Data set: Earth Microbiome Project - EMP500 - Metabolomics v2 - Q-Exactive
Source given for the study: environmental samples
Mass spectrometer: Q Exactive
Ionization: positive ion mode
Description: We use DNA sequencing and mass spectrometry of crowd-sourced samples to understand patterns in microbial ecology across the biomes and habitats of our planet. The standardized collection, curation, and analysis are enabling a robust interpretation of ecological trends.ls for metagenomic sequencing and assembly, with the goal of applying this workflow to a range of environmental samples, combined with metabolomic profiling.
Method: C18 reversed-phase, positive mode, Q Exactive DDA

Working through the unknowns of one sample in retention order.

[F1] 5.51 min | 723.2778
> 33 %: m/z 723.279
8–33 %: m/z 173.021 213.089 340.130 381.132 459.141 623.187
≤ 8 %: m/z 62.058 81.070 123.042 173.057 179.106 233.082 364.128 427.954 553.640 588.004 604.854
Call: Likely formula C40H44O11 ([M+Na]+, ion C40H44NaO11+). Another ion of the same compound would help confirm this. Confidence 0.72.
Peak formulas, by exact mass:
- 723.279 C40H44NaO11+ (precursor)
- 623.187 C34H32NaO10+
- 459.141 C25H24NaO7+
- 381.132 C20H22NaO6+
- 364.128 C20H21NaO5+•
- 340.130 C20H20O5+•
- 233.082 C13H13O4+
- 213.089 C12H14NaO2+
- 179.106 C11H15O2+
- 173.057 C9H10NaO2+
- 173.021 C8H6NaO3+
- 123.042 C5H8NaO2+
- 81.070 C6H9+

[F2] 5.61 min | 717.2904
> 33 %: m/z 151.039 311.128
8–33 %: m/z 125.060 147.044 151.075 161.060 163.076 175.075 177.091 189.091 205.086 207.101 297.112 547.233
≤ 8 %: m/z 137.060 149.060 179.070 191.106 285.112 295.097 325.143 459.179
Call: Tentative composition C40H45O12+. Confidence 0.55.
Peak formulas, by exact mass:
- 547.233 C32H35O8+
- 459.179 C28H27O6+
- 325.143 C20H21O4+
- 311.128 C19H19O4+
- 297.112 C18H17O4+
- 295.097 C18H15O4+
- 285.112 C17H17O4+
- 207.101 C12H15O3+
- 205.086 C12H13O3+
- 191.106 C12H15O2+
- 189.091 C12H13O2+
- 179.070 C10H11O3+
- 177.091 C11H13O2+
- 175.075 C11H11O2+
- 163.076 C10H11O2+
- 161.060 C10H9O2+
- 151.075 C9H11O2+
- 151.039 C8H7O3+
- 149.060 C9H9O2+
- 147.044 C9H7O2+
- 137.060 C8H9O2+
- 125.060 C7H9O2+

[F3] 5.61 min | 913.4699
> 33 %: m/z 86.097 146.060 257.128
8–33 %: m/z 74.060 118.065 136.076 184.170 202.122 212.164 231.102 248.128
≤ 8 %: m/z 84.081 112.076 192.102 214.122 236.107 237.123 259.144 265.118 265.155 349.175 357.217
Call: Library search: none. No formula scored well. Low-mass fragments fit 136.076 C8H10NO+, 118.065 C8H8N+, 86.097 C5H12N+, 84.081 C5H10N+, 74.060 C3H8NO+. Possible markers: 86.097 (leucine or isoleucine immonium).

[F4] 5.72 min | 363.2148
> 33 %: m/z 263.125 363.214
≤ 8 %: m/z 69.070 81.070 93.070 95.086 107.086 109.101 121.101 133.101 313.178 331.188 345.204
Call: Tentative composition C19H32NaO5+. Another ion of the same compound would help confirm this. Confidence 0.86.
Peak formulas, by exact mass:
- 363.214 C19H32NaO5+ (precursor)
- 345.204 C19H30NaO4+
- 331.188 C18H28NaO4+
- 263.125 C13H20NaO4+
- 109.101 C8H13+
- 107.086 C8H11+

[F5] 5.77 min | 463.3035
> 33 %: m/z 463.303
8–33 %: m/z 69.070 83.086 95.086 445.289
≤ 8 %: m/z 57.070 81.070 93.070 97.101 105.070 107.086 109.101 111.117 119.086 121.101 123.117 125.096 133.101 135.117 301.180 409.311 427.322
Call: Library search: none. No formula scored well. Low-mass fragments fit 125.096 C8H13O+, 123.117 C9H15+, 119.086 C9H11+, 111.117 C8H15+, 109.101 C8H13+, 107.086 C8H11+, 105.070 C8H9+, 97.101 C7H13+, 95.086 C7H11+, 93.070 C7H9+, 83.086 C6H11+, 81.070 C6H9+, 69.070 C5H9+, 57.070 C4H9+.

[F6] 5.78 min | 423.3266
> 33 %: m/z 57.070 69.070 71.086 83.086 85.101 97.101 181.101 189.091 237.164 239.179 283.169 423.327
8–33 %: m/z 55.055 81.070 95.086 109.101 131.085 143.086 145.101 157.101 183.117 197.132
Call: Likely formula C29H46O4 ([M+H-2H2O]+, ion C29H43O2+). Confidence 0.76.
Peak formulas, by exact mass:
- 423.327 C29H43O2+ (precursor)
- 283.169 C19H23O2+
- 239.179 C18H23+
- 237.164 C18H21+
- 197.132 C15H17+
- 189.091 C12H13O2+
- 183.117 C14H15+
- 181.101 C14H13+
- 157.101 C12H13+
- 143.086 C11H11+
- 131.085 C10H11+
- 109.101 C8H13+
- 97.101 C7H13+
- 95.086 C7H11+
- 85.101 C6H13+
- 83.086 C6H11+
- 81.070 C6H9+
- 71.086 C5H11+
- 69.070 C5H9+
- 57.070 C4H9+
- 55.055 C4H7+

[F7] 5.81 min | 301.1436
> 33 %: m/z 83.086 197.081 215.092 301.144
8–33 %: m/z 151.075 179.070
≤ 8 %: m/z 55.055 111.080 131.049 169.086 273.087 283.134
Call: Tentative composition C18H21O4+. Confidence 0.53.
Peak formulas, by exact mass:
- 301.144 C18H21O4+ (precursor)
- 197.081 C10H13O4+
- 179.070 C10H11O3+
- 151.075 C9H11O2+
- 131.049 C9H7O+
- 83.086 C6H11+

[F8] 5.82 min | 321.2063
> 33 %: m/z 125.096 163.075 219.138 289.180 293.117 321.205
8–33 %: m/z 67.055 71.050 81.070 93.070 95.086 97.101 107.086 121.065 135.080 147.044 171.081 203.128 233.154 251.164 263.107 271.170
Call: Tentatively the lipid FA 18:5;O2 methyl ester (C19H28O4, [M+H]+). Confidence 0.67.
Peak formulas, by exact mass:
- 321.205 C19H29O4+ (precursor)
- 289.180 C18H25O3+
- 271.170 C18H23O2+
- 251.164 C15H23O3+
- 233.154 C15H21O2+
- 219.138 C14H19O2+
- 203.128 C10H19O4+
- 171.081 C12H11O+
- 163.075 C10H11O2+
- 147.044 C9H7O2+
- 135.080 C9H11O+
- 125.096 C8H13O+
- 121.065 C8H9O+
- 107.086 C8H11+
- 97.101 C7H13+
- 95.086 C7H11+
- 93.070 C7H9+
- 81.070 C6H9+
- 71.050 C4H7O+
- 67.055 C5H7+

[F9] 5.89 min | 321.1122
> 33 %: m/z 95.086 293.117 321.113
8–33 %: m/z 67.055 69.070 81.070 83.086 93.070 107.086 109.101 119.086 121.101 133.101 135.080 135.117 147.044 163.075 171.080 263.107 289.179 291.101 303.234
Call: Tentative composition C20H17O4+. Confidence 0.68.
Peak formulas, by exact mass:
- 321.113 C20H17O4+ (precursor)
- 293.117 C19H17O3+
- 291.101 C19H15O3+
- 263.107 C18H15O2+
- 171.080 C12H11O+
- 163.075 C10H11O2+
- 147.044 C9H7O2+
- 135.080 C9H11O+
- 119.086 C9H11+
- 107.086 C8H11+
- 93.070 C7H9+
- 81.070 C6H9+
- 69.070 C5H9+
- 67.055 C5H7+

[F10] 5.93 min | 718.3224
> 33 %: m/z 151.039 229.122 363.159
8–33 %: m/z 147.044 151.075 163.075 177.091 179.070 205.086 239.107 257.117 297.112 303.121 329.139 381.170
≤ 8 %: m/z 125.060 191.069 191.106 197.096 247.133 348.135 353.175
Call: Tentative composition C40H48NO11+. Another ion of the same compound would help confirm this. Confidence 0.73.
Peak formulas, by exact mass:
- 381.170 C23H25O5+
- 363.159 C23H23O4+
- 353.175 C22H25O4+
- 329.139 C19H21O5+
- 297.112 C18H17O4+
- 257.117 C16H17O3+
- 247.133 C15H19O3+
- 239.107 C16H15O2+
- 229.122 C15H17O2+
- 205.086 C12H13O3+
- 197.096 C14H13O+
- 191.106 C12H15O2+
- 191.069 C11H11O3+
- 179.070 C10H11O3+
- 177.091 C11H13O2+
- 163.075 C10H11O2+
- 151.075 C9H11O2+
- 151.039 C8H7O3+
- 147.044 C9H7O2+
- 125.060 C7H9O2+

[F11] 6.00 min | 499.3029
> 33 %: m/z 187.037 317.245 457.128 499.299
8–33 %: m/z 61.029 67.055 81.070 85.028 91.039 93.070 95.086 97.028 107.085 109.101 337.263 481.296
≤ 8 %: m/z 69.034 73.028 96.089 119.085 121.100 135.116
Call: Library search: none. No formula scored well. Low-mass fragments fit 109.101 C8H13+, 107.085 C8H11+, 97.028 C5H5O2+, 95.086 C7H11+, 93.070 C7H9+, 91.039 C3H7O3+, 85.028 C4H5O2+, 81.070 C6H9+, 73.028 C3H5O2+, 69.034 C4H5O+, 67.055 C5H7+, 61.029 C2H5O2+.

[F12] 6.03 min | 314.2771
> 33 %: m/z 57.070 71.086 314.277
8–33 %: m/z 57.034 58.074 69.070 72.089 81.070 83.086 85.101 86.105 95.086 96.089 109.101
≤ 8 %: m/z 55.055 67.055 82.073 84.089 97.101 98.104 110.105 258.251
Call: Composition C19H37O3+; not identified further. What was isolated is the M+1 isotope of that ion. Confidence 0.98.

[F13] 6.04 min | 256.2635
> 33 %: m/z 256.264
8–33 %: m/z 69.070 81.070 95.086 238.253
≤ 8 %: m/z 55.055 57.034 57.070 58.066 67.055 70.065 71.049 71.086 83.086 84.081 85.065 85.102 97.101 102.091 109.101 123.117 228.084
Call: Composition C16H34NO+; not identified further. Confidence 1.00.
Peak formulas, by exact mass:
- 256.264 C16H34NO+ (precursor)
- 238.253 C16H32N+
- 123.117 C9H15+
- 109.101 C8H13+
- 102.091 C5H12NO+
- 97.101 C7H13+
- 95.086 C7H11+
- 85.102 C6H13+
- 85.065 C5H9O+
- 84.081 C5H10N+
- 83.086 C6H11+
- 81.070 C6H9+
- 71.086 C5H11+
- 71.049 C4H7O+
- 70.065 C4H8N+
- 69.070 C5H9+
- 67.055 C5H7+
- 58.066 C3H8N+
- 57.070 C4H9+
- 57.034 C3H5O+
- 55.055 C4H7+
Ranked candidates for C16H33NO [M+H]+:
- 2-aminohexadec-3-en-1-ol, CCCCCCCCCCCCC=CC(N)CO: 30%
- 1-aminohexadecan-2-one, CCCCCCCCCCCCCCC(=O)CN: 14%
- not listed: 56%

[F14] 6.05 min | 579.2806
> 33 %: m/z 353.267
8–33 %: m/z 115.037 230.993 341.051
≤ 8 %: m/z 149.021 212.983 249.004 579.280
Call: Likely the lipid SQMG 16:0 (C25H48O11S, [M+Na]+). Confidence 0.73.
Peak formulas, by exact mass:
- 579.280 C25H48NaO11S+ (precursor)
- 353.267 C19H38NaO4+
- 341.051 C9H18NaO10S+
- 115.037 C3H8NaO3+

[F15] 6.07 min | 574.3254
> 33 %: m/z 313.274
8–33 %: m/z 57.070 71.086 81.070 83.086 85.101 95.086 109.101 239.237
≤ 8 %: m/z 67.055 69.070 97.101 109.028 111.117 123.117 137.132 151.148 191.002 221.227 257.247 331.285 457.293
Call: Tentatively the lipid SQMG 16:0 (C25H48O11S, [M+NH4]+). Confidence 0.58.
Peak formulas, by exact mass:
- 331.285 C19H39O4+
- 313.274 C19H37O3+
- 257.247 C16H33O2+
- 239.237 C16H31O+
- 137.132 C10H17+
- 123.117 C9H15+
- 111.117 C8H15+
- 109.101 C8H13+
- 97.101 C7H13+
- 95.086 C7H11+
- 85.101 C6H13+
- 83.086 C6H11+
- 81.070 C6H9+
- 71.086 C5H11+
- 69.070 C5H9+
- 67.055 C5H7+
- 57.070 C4H9+

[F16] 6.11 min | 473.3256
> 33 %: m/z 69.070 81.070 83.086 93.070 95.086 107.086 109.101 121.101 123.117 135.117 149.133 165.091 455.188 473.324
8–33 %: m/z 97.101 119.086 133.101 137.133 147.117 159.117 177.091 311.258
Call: Tentative composition C29H45O5+. This scan alone may not settle the call. Confidence 0.85.
Peak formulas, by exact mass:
- 473.324 C29H45O5+ (precursor)
- 311.258 C19H35O3+
- 177.091 C11H13O2+
- 165.091 C10H13O2+
- 159.117 C12H15+
- 149.133 C11H17+
- 137.133 C10H17+
- 123.117 C9H15+
- 119.086 C9H11+
- 109.101 C8H13+
- 107.086 C8H11+
- 97.101 C7H13+
- 95.086 C7H11+
- 93.070 C7H9+
- 83.086 C6H11+
- 81.070 C6H9+
- 69.070 C5H9+

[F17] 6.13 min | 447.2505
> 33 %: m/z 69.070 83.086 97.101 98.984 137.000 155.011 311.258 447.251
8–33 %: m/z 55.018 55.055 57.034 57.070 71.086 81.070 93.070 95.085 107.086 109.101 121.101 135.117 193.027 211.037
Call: Tentative composition C22H40O7P+. Another ion of the same compound would help confirm this. Confidence 0.56.
Peak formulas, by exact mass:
- 447.251 C22H40O7P+ (precursor)
- 311.258 C19H35O3+
- 211.037 C6H12O6P+
- 193.027 C6H10O5P+
- 155.011 C3H8O5P+
- 137.000 C3H6O4P+
- 109.101 C8H13+
- 107.086 C8H11+
- 98.984 H4O4P+
- 97.101 C7H13+
- 95.085 C7H11+
- 93.070 C7H9+
- 83.086 C6H11+
- 81.070 C6H9+
- 71.086 C5H11+
- 69.070 C5H9+
- 57.070 C4H9+
- 57.034 C3H5O+
- 55.055 C4H7+
- 55.018 C3H3O+

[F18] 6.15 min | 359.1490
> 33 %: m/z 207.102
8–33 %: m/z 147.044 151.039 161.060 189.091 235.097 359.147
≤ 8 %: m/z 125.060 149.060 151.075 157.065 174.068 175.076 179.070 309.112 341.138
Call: Tentatively COc1cc(C(=O)C(C)C(C)C(=O)c2ccc(O)c(OC)c2)ccc1O or a related isomer (C20H22O6, [M+H]+). Confidence 0.51.
Peak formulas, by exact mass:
- 359.147 C20H23O6+ (precursor)
- 309.112 C19H17O4+
- 235.097 C13H15O4+
- 207.102 C12H15O3+
- 189.091 C12H13O2+
- 179.070 C10H11O3+
- 161.060 C10H9O2+
- 151.075 C9H11O2+
- 151.039 C8H7O3+
- 147.044 C9H7O2+
- 125.060 C7H9O2+
Ranked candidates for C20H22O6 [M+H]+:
- COc1cc(C(=O)C(C)C(C)C(=O)c2ccc(O)c(OC)c2)ccc1O: 31%
- COc1cc(C(=O)C2COC(c3ccc(O)c(OC)c3)C2C)ccc1O: 3%
- not listed: 66%

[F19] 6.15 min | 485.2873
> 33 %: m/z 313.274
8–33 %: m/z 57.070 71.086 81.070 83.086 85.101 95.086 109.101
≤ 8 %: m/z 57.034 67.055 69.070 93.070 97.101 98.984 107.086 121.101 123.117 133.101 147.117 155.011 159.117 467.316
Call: Tentatively the lipid LPG 16:0 (C22H45O9P, [M+H]+). Confidence 0.65.
Peak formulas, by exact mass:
- 313.274 C19H37O3+
- 123.117 C9H15+
- 109.101 C8H13+
- 107.086 C8H11+
- 97.101 C7H13+
- 95.086 C7H11+
- 85.101 C6H13+
- 83.086 C6H11+
- 81.070 C6H9+
- 71.086 C5H11+
- 69.070 C5H9+
- 67.055 C5H7+
- 57.070 C4H9+
- 57.034 C3H5O+

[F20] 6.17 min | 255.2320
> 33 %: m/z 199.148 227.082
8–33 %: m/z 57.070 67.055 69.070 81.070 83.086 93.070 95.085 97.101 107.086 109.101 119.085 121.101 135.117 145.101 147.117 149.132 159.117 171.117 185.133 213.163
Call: Composition C16H31O2+; not identified further.

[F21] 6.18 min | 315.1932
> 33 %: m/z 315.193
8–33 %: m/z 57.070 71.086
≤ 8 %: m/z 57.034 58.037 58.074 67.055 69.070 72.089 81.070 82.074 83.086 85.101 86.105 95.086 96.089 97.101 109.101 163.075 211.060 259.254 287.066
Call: Likely formula C18H28O3 ([M+Na]+, ion C18H28NaO3+). Confidence 0.74.
Peak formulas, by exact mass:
- 315.193 C18H28NaO3+ (precursor)
- 163.075 C10H11O2+
- 109.101 C8H13+
- 97.101 C7H13+
- 95.086 C7H11+
- 85.101 C6H13+
- 83.086 C6H11+
- 81.070 C6H9+
- 71.086 C5H11+
- 69.070 C5H9+
- 67.055 C5H7+
- 57.070 C4H9+
- 57.034 C3H5O+
Ranked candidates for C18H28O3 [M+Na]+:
- FA 18:4+1O, CCC=CCC1C(=O)C=CC1CCCCCCCC(=O)O: 17%
- not listed: 83%

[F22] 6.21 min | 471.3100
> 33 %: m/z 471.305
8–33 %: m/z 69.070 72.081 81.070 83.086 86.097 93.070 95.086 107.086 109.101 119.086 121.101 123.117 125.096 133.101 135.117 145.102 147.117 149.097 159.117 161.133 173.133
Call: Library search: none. No formula scored well. Low-mass fragments fit 173.133 C13H17+, 161.133 C12H17+, 159.117 C12H15+, 149.097 C10H13O+, 125.096 C8H13O+, 123.117 C9H15+, 119.086 C9H11+, 109.101 C8H13+, 107.086 C8H11+, 95.086 C7H11+, 93.070 C7H9+, 86.097 C5H12N+, 83.086 C6H11+, 81.070 C6H9+, 72.081 C4H10N+, 69.070 C5H9+. Possible markers: 86.097 (leucine or isoleucine immonium).
